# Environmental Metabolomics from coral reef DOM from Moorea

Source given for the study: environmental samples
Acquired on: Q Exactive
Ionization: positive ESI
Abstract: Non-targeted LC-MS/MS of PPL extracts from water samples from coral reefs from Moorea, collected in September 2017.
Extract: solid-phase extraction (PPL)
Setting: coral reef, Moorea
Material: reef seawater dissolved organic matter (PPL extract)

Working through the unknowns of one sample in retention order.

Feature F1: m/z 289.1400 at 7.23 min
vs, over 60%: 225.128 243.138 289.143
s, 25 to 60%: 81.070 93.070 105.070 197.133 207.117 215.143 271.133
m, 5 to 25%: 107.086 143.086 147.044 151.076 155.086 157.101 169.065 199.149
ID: By mass alone: 107.086 C8H11+, 105.070 C8H9+, 93.070 C7H9+, 81.070 C6H9+.

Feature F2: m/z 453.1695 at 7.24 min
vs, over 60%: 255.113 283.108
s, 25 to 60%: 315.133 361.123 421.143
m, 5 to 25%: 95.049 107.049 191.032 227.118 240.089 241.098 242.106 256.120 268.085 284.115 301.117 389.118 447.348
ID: Losses from the precursor: CH4O to 421.143. By mass alone: 107.049 C7H7O+, 95.049 C6H7O+. Tentative formulas, best first: C21H29N2O7S+ (score 0.35, explains 90%).

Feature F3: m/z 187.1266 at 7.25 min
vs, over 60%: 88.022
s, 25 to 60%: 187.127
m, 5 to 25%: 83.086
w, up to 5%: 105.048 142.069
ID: Likely 3-cyclohexyl-1,1-dimethylthiourea, CN(C)C(=S)NC1CCCCC1 (C9H18N2S, [M+H]+). Confidence 0.75.
Assigned peaks: 187.127 precursor; 142.069 C7H12NS+ loss of C2H7N; 88.022 C3H6NS+ loss of C6H13N; 83.086 C6H11+
Structure candidates for C9H18N2S [M+H]+, most likely first: 3-cyclohexyl-1,1-dimethylthiourea, CN(C)C(=S)NC1CCCCC1 75%; other 25%

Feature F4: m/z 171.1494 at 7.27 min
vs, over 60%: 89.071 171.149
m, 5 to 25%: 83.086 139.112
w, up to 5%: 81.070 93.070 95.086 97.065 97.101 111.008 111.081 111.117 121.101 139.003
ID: Ion C9H19N2O+, likely [M+H]+ of C9H18N2O; structure open. Confidence 0.88.
Assigned peaks: 171.149 precursor; 97.101 C7H13+ loss of C2H6N2O; 97.065 C6H9O+ loss of C3H10N2; 93.070 C7H9+ loss of C2H10N2O; 89.071 C3H9N2O+ loss of C6H10; 83.086 C6H11+ loss of C3H8N2O; 81.070 C6H9+ loss of C3H10N2O
Structure candidates for C9H18N2O [M+H]+, most likely first: 3-Cyclohexyl-1,1-dimethylurea, CN(C)C(=O)NC1CCCCC1 14%; 1-Cyclohexyl-3-ethylurea, CCNC(=O)NC1CCCCC1 5%; other 81%

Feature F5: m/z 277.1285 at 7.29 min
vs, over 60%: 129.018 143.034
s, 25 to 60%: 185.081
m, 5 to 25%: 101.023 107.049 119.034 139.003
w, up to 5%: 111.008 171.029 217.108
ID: Tentatively CCCCOC(=O)CC(O)(CC(=O)OC)C(=O)OC (C12H20O7, [M+H]+). Class: Carboxylic acids and derivatives. Confidence 0.50.
Assigned peaks: 217.108 C10H17O5+ loss of C2H4O2; 185.081 C9H13O4+ loss of C3H8O3; 143.034 C6H7O4+; 129.018 C5H5O4+; 119.034 C4H7O4+; 111.008 C5H3O3+; 107.049 C7H7O+; 101.023 C4H5O3+
Structure candidates for C12H20O7 [M+H]+, most likely first: CCCCOC(=O)CC(O)(CC(=O)OC)C(=O)OC 50%; other 50%

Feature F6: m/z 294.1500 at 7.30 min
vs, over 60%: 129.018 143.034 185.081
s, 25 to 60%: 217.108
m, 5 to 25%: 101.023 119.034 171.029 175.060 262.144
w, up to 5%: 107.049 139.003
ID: By mass alone: 119.034 C4H7O4+, 101.023 C4H5O3+.

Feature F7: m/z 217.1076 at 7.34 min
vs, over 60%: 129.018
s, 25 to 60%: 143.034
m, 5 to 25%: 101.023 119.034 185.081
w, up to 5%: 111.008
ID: Ion C10H17O5+, likely [M+H]+ of C10H16O5; structure open. Class: Keto acids and derivatives. Confidence 0.84.
Assigned peaks: 185.081 C9H13O4+ loss of CH4O; 143.034 C6H7O4+ loss of C4H10O; 129.018 C5H5O4+ loss of C5H12O; 119.034 C4H7O4+ loss of C6H10O; 101.023 C4H5O3+

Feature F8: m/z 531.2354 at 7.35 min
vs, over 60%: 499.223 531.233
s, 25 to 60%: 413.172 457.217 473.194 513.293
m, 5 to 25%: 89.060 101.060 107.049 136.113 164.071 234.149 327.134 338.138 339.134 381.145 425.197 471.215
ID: Losses from the precursor: C2H4O2 to 471.215. By mass alone: 107.049 C7H7O+, 101.060 C5H9O2+, 89.060 C4H9O2+.

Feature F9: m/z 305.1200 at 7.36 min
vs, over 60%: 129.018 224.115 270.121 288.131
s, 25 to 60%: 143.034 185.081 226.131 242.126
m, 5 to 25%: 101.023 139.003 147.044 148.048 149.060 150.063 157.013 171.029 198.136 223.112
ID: By mass alone: 101.023 C4H5O3+.

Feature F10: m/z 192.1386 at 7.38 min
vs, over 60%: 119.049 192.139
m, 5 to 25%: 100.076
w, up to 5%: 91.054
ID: Tentatively DEET, CCN(CC)C(=O)c1cccc(C)c1 (C12H17NO, [M+H]+). Class: Benzene and substituted derivatives. Confidence 0.52.
Assigned peaks: 192.139 precursor; 119.049 C8H7O+ loss of C4H11N; 100.076 C5H10NO+ loss of C7H8
Structure candidates for C12H17NO [M+H]+, most likely first: DEET, CCN(CC)C(=O)c1cccc(C)c1 52%; other 48%

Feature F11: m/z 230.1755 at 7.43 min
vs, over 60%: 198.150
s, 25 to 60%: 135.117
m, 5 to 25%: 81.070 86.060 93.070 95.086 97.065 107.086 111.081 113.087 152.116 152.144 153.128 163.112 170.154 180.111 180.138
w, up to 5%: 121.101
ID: Ion C12H24NO3+, likely [M+H]+ of C12H23NO3; structure open.

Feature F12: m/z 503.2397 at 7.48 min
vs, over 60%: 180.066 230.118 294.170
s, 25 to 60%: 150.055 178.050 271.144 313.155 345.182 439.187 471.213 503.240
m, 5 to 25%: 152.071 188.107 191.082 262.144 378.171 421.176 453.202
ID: Losses from the precursor: CH4O to 471.213. Tentative formulas, best first: C26H35N2O8+ (score 0.75, explains 100%). If C26H35N2O8+: assigned ions: 471.213 C25H31N2O7+, 453.202 C25H29N2O6+, 439.187 C24H27N2O6+, 421.176 C24H25N2O5+, 378.171 C23H24NO4+, 345.182 C19H25N2O4+, 313.155 C18H21N2O3+, 294.170 C16H24NO4+, 271.144 C16H19N2O2+, 262.144 C15H20NO3+, 230.118 C14H16NO2+, 191.082 C10H11N2O2+, 188.107 C12H14NO+, 180.066 C9H10NO3+, 178.050 C9H8NO3+, 152.071 C8H10NO2+, 150.055 C8H8NO2+.

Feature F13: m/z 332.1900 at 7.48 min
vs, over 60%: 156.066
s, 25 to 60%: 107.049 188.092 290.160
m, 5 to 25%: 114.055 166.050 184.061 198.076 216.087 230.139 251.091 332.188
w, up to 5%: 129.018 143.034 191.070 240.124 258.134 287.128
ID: Best ion formula, uncertain: C16H30NO4S+. A better scan would help confirm this. Confidence 0.79.
Assigned peaks: 332.188 precursor; 240.124 C12H18NO4+ loss of C4H12S; 230.139 C11H20NO4+; 198.076 C9H12NO4+; 188.092 C8H14NO4+; 184.061 C8H10NO4+; 166.050 C8H8NO3+; 156.066 C7H10NO3+; 114.055 C5H8NO2+; 107.049 C7H7O+

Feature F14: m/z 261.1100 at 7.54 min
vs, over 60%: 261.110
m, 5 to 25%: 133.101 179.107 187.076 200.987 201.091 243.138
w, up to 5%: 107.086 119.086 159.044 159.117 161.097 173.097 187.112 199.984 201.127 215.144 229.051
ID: Ion C13H18NaO4+, likely [M+Na]+ of C13H18O4; structure open. Confidence 0.84.
Assigned peaks: 261.110 precursor; 201.091 C13H13O2+ loss of H5NaO2; 187.112 C13H15O+ loss of H3NaO3; 187.076 C12H11O2+ loss of CH7NaO2; 179.107 C11H15O2+ loss of C2H3NaO2; 173.097 C12H13O+ loss of CH5NaO3; 161.097 C11H13O+; 159.117 C12H15+; 159.044 C10H7O2+; 133.101 C10H13+; 119.086 C9H11+; 107.086 C8H11+

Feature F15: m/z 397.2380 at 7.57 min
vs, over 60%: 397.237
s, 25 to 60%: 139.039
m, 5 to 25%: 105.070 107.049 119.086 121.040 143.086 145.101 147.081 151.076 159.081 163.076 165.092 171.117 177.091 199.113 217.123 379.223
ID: Ion C25H33O4+, likely [M+H]+ of C25H32O4; structure open. Confidence 0.76.
Assigned peaks: 397.237 precursor; 217.123 C14H17O2+; 199.113 C14H15O+; 177.091 C11H13O2+; 171.117 C13H15+; 165.092 C10H13O2+; 163.076 C10H11O2+; 159.081 C11H11O+; 151.076 C9H11O2+; 147.081 C10H11O+; 145.101 C11H13+; 143.086 C11H11+; 139.039 C7H7O3+; 119.086 C9H11+; 107.049 C7H7O+; 105.070 C8H9+
Structure candidates for C25H32O4 [M+H]+, most likely first: Melengestrol acetate, C=C1CC2C3C=C(C)C4=CC(=O)CCC4(C)C3CCC2(C)C1(OC(C)=O)C(C)=O 32%; CC1(C)C(=O)C=CC2(C)C3CCC4(C)C(c5ccoc5)CC5OC54C3C(O)CC12 9%; Anthracimycin, CC1=CCC2C(C=CC3C(C)C=CC=CC(C)OC(=O)C(C)C(=O)C=C(O)C32)C1 5%; other 54%
